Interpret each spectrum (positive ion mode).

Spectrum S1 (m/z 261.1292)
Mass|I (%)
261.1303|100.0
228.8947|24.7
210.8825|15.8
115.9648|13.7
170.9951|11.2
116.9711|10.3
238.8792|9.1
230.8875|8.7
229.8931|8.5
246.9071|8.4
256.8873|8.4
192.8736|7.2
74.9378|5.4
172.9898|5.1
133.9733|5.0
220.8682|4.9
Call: Likely inorganic or metal-containing ion. Eluted at 718 s.

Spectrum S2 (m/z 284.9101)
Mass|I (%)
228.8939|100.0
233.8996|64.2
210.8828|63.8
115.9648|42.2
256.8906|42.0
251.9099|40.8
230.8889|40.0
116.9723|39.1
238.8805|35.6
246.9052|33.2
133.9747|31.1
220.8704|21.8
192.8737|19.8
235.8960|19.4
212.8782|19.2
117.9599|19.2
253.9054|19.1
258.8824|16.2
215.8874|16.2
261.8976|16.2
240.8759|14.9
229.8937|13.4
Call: Likely inorganic or metal-containing ion. Eluted at 714 s.

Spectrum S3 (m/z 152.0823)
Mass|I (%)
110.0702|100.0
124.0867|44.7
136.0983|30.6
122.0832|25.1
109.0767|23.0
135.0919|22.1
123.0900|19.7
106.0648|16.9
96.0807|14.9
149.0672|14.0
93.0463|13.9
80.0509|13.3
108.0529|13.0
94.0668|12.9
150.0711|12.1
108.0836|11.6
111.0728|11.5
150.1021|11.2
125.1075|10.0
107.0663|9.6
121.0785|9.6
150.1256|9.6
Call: The ion is C7H10N3O+. This scan alone may not settle the call. Eluted at 727 s.

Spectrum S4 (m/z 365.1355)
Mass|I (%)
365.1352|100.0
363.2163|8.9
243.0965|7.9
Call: Tentative composition C20H22NaO5+. This scan alone may not settle the call. Eluted at 706 s.

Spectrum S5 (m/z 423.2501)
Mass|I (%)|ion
180.9894|100.0|C4H6O6P+
152.9951|53.1|C3H6O5P+
162.9799|32.6|C4H4O5P+
198.9975|13.9|
134.9832|11.6|C3H4O4P+
135.1191|3.8|
Call: Tentatively dibutyl 2-dibutoxyphosphorylbutanedioate, CCCCOC(=O)CC(C(=O)OCCCC)P(=O)(OCCCC)OCCCC (C20H39O7P, [M+H]+). Class: Organic phosphonic acids and derivatives. Eluted at 669 s.
Structure candidates for C20H39O7P [M+H]+, most likely first: dibutyl 2-dibutoxyphosphorylbutanedioate, CCCCOC(=O)CC(C(=O)OCCCC)P(=O)(OCCCC)OCCCC, p=0.64; other, p=0.36

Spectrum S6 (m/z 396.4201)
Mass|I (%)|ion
396.4226|100.0|C26H54NO+ (precursor)
102.0910|4.1|C5H12NO+
147.1173|2.9|
88.0764|2.6|C4H10NO+
Call: Tentatively 4-docosylmorpholine, CCCCCCCCCCCCCCCCCCCCCCN1CCOCC1 or a related isomer (C26H53NO, [M+H]+). Eluted at 662 s.
Structure candidates, most likely first: 4-docosylmorpholine, CCCCCCCCCCCCCCCCCCCCCCN1CCOCC1 as [M+H]+, p=0.55; N-tetracosylacetamide, CCCCCCCCCCCCCCCCCCCCCCCCNC(C)=O as [M+H]+, p=0.05; 3-hydroxypropyl-methyl-nonadecyl-prop-2-enylazanium, C=CC[N+](C)(CCCO)CCCCCCCCCCCCCCCCCCC as [M]+, p=0.03; other, p=0.37

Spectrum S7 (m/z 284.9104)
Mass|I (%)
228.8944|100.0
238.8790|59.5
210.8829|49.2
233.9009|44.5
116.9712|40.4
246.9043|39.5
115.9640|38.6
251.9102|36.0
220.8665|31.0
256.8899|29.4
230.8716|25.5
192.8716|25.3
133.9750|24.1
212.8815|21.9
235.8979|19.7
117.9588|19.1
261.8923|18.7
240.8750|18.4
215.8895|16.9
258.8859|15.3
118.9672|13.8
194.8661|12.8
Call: Likely inorganic or metal-containing ion. Eluted at 649 s.

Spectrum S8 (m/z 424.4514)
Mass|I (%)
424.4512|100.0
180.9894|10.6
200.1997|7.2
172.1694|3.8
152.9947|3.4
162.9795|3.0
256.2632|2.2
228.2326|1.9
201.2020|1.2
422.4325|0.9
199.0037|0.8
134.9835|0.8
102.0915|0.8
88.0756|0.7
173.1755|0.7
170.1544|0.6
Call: The ion is C28H58NO+. This scan alone may not settle the call. Eluted at 653 s.

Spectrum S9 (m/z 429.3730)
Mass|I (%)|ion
165.0909|100.0|C10H13O2+
205.1222|13.3|C13H17O2+
164.0831|13.2|C10H12O2+•
177.0907|12.6|C11H13O2+
191.1064|12.0|C12H15O2+
163.1118|11.4|C11H15O+
429.3728|11.4|C29H49O2+ (precursor)
166.0943|9.8|
149.0962|8.8|C10H13O+
219.1378|6.2|C14H19O2+
137.0958|5.1|C9H13O+
175.1114|4.4|C12H15O+
233.1528|3.4|
201.1270|2.7|
135.0802|2.7|
136.0878|2.6|
177.1276|2.4|
187.1118|2.2|
206.1257|2.1|
275.2007|2.0|
247.1681|2.0|
289.2168|1.9|
Call: Ion C29H49O2+, likely [M+H]+ of C29H48O2; structure open. Class: Prenol lipids. Eluted at 638 s.
Structure candidates for C29H48O2 [M+H]+, most likely first: C=C(C)CCCC(C)CCCC(C)CCCC1(C)CCc2c(C)c(O)c(C)c(C)c2O1, p=0.30; C=C(C)C(CCC(C)CCCC(C)C)CCC1(C)CCc2c(C)c(O)c(C)c(C)c2O1, p=0.03; other, p=0.67

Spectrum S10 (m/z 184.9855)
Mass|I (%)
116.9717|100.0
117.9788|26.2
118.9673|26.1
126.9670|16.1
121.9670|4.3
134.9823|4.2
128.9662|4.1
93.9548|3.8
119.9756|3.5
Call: Likely inorganic or metal-containing ion. Eluted at 678 s.

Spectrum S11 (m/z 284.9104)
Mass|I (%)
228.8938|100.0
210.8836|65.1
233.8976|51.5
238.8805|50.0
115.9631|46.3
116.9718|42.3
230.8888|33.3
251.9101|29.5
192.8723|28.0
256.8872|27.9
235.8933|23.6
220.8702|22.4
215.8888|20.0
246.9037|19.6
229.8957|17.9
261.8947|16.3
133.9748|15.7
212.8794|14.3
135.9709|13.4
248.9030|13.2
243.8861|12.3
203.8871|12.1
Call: Likely inorganic or metal-containing ion. Eluted at 681 s.

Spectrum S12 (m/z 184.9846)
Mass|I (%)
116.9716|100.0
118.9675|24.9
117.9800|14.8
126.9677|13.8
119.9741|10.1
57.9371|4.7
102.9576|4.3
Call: Likely inorganic or metal-containing ion. Eluted at 646 s.

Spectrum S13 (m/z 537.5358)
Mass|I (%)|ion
282.2785|100.0|C18H36NO+
299.3069|22.9|C18H39N2O+
283.2813|19.2|
336.8009|13.9|
426.7945|13.8|
381.8014|13.4|
281.2940|11.4|C18H37N2+
489.8091|6.9|
354.8112|6.7|
318.7842|6.1|
363.7876|6.0|
300.3117|5.2|
537.5388|4.8|C34H69N2O2+ (precursor)
408.7921|4.5|
309.8200|4.4|
471.7927|4.2|
399.8053|3.9|
415.8033|3.8|
337.8130|3.4|
444.8067|3.3|
Call: Tentatively N-[2-(hexadecanoylamino)ethyl]hexadecanamide, CCCCCCCCCCCCCCCC(=O)NCCNC(=O)CCCCCCCCCCCCCCC or a related isomer (C34H68N2O2, [M+H]+). Class: Fatty Acyls. Eluted at 682 s.
Structure candidates for C34H68N2O2 [M+H]+, most likely first: N-[2-(hexadecanoylamino)ethyl]hexadecanamide, CCCCCCCCCCCCCCCC(=O)NCCNC(=O)CCCCCCCCCCCCCCC, p=0.66; other, p=0.34

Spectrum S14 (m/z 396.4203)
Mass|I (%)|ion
396.4198|100.0|C26H54NO+ (precursor)
144.1374|11.2|C8H18NO+
172.1679|4.6|
284.2999|3.3|
200.2000|2.8|C12H26NO+ (C14H28 lost)
88.0755|2.4|C4H10NO+
109.1027|1.7|
102.0920|1.4|C5H12NO+
147.1172|1.4|
145.1429|1.1|
145.1015|1.1|
135.1163|1.1|C10H15+
228.2299|0.9|
Call: Ion C26H54NO+, likely [M+H]+ of C26H53NO; structure open. This scan alone may not settle the call. Eluted at 621 s.
Structure candidates for C26H53NO [M+H]+, most likely first: N-octyloctadecanamide, CCCCCCCCCCCCCCCCCC(=O)NCCCCCCCC, p=0.26; N-hexadecyldecanamide, CCCCCCCCCCCCCCCCNC(=O)CCCCCCCCC, p=0.13; 16-methyl-N-octylheptadecanamide, CCCCCCCCNC(=O)CCCCCCCCCCCCCCC(C)C, p=0.09; N,N-dimethyltetracosanamide, CCCCCCCCCCCCCCCCCCCCCCCC(=O)N(C)C, p=0.05; other, p=0.47

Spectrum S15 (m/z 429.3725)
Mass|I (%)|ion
165.0911|100.0|C10H13O2+
191.1064|15.8|C12H15O2+
205.1227|15.0|C13H17O2+
163.1119|14.3|C11H15O+
429.3740|14.3|C29H49O2+ (precursor)
167.0706|13.8|
177.0922|13.2|
219.1384|10.9|C14H19O2+
149.0965|10.4|C10H13O+
166.0943|8.3|
233.1541|5.9|C15H21O2+ (C14H28 lost)
151.0751|5.8|C9H11O2+
137.0968|5.8|C9H13O+
177.1277|5.0|C12H17O+
215.1450|3.9|
203.1058|3.8|
109.1015|3.7|
173.1331|3.6|
135.0803|3.5|
247.1673|3.5|
137.0582|3.4|
95.0867|3.3|
Call: Ion C29H49O2+, likely [M+H]+ of C29H48O2; structure open. Class: Prenol lipids. Eluted at 612 s.
Structure candidates for C29H48O2 [M+H]+, most likely first: C=C(C)CCCC(C)CCCC(C)CCCC1(C)CCc2c(C)c(O)c(C)c(C)c2O1, p=0.30; C=C(C)C(CCC(C)CCCC(C)C)CCC1(C)CCc2c(C)c(O)c(C)c(C)c2O1, p=0.03; other, p=0.67

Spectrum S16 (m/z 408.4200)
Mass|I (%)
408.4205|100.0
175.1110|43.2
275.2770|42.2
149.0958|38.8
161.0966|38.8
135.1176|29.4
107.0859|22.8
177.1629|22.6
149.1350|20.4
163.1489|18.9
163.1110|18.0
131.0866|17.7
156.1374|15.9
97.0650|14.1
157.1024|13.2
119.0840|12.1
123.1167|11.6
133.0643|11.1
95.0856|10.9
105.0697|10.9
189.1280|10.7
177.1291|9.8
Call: Tentative composition C27H54NO+. This scan alone may not settle the call. Eluted at 633 s.

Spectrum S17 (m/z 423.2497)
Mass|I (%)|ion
180.9895|100.0|C4H6O6P+
152.9939|38.4|C3H6O5P+
162.9797|27.6|C4H4O5P+
198.9996|13.6|C4H8O7P+
382.4079|8.1|
134.9865|8.0|
421.2036|7.4|
181.9928|4.6|
237.0491|4.4|
255.0735|4.3|
147.1218|4.2|
Call: Tentatively dibutyl 2-dibutoxyphosphorylbutanedioate, CCCCOC(=O)CC(C(=O)OCCCC)P(=O)(OCCCC)OCCCC (C20H39O7P, [M+H]+). Class: Organic phosphonic acids and derivatives. Eluted at 639 s.
Structure candidates for C20H39O7P [M+H]+, most likely first: dibutyl 2-dibutoxyphosphorylbutanedioate, CCCCOC(=O)CC(C(=O)OCCCC)P(=O)(OCCCC)OCCCC, p=0.63; other, p=0.37

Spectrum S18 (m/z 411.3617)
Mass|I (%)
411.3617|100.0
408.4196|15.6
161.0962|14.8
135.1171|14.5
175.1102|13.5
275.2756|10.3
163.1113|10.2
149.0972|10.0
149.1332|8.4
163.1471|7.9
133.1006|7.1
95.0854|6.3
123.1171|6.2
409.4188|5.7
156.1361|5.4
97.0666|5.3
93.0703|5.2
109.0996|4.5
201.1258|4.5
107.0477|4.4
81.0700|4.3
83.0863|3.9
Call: The ion is C29H47O+. This scan alone may not settle the call. Eluted at 634 s.

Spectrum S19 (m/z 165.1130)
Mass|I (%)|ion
124.0868|100.0|C6H10N3+ (C2H3N lost)
148.0865|85.8|C8H10N3+ (NH3 lost)
83.0616|69.3|
123.0909|40.1|C7H11N2+ (CH2N2 lost)
147.0918|27.3|
163.0984|24.3|
165.1123|20.8|C8H13N4+ (precursor)
125.0818|20.1|C5H9N4+ (C3H4 lost)
109.0755|15.4|C6H9N2+ (C2H4N2 lost)
149.0809|13.5|
107.0581|13.2|
121.0866|11.1|
105.0449|10.9|C6H5N2+ (C2H8N2 lost)
106.0657|10.7|C7H8N+ (CH5N3 lost)
136.1100|9.4|
119.0599|8.8|C7H7N2+ (CH6N2 lost)
122.0802|8.4|
95.0604|7.6|C5H7N2+ (C3H6N2 lost)
80.0493|7.5|C5H6N+ (C3H7N3 lost)
132.0678|6.9|
108.0702|6.8|
136.0869|6.3|C7H10N3+ (CH3N lost)
Call: Tentative composition C8H13N4+. Eluted at 731 s.

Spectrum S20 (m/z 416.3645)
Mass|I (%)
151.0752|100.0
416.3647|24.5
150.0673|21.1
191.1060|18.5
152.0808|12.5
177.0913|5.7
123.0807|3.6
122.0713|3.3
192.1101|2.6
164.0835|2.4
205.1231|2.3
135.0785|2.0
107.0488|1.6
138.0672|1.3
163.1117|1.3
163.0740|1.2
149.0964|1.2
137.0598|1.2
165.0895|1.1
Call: Tentative formulas, best first: C24H51NO2P+ (score 0.34, explains 75%). Eluted at 622 s.

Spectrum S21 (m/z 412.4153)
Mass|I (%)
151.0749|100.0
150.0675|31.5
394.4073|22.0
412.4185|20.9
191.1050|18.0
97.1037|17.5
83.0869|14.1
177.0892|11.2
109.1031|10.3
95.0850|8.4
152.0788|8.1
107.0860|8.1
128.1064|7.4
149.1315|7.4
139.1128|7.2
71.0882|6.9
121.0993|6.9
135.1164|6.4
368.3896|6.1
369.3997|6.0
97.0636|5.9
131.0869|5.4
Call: Tentative formulas, best first: C26H54NO2+ (score 0.89, explains 45%). If right, neutral C26H53NO2, [M+H]+. Under C26H54NO2+: fragments: 368.3896 C24H50NO+, 149.1315 C11H17+, 135.1164 C10H15+, 128.1064 C7H14NO+, 107.0860 C8H11+, 95.0850 C7H11+. Eluted at 625 s.

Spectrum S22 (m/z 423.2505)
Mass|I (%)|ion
180.9892|100.0|C4H6O6P+
152.9956|37.5|C3H6O5P+
162.9790|29.9|C4H4O5P+
199.0001|13.2|C4H8O7P+
181.9922|6.0|
421.2306|5.3|
134.9840|5.1|C3H4O4P+
321.1441|4.9|C14H26O6P+ (C6H14O lost)
237.0467|4.2|
Call: Tentatively dibutyl 2-dibutoxyphosphorylbutanedioate, CCCCOC(=O)CC(C(=O)OCCCC)P(=O)(OCCCC)OCCCC (C20H39O7P, [M+H]+). Class: Organic phosphonic acids and derivatives. Eluted at 607 s.
Structure candidates for C20H39O7P [M+H]+, most likely first: dibutyl 2-dibutoxyphosphorylbutanedioate, CCCCOC(=O)CC(C(=O)OCCCC)P(=O)(OCCCC)OCCCC, p=0.64; other, p=0.36

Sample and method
Sample origin: Homo sapiens
Instrument: maXis
Preparation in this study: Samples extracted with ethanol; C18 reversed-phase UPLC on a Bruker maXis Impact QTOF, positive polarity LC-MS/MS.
Method: C18 RP-UPLC maXis Impact positive mode
Material: feces
Clinical group: healthy late preterm infant
Repository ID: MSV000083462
